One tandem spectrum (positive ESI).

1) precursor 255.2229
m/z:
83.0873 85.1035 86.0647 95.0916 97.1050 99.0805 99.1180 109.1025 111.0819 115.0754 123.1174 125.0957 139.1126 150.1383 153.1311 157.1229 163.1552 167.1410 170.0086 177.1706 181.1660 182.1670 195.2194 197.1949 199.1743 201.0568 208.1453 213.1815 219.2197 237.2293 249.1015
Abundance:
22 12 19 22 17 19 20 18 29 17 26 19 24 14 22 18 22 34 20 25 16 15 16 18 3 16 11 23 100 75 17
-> No confident match or formula. Elutes at 1.2 min.

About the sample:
MS platform: maXis
Sample: run type: blank
Data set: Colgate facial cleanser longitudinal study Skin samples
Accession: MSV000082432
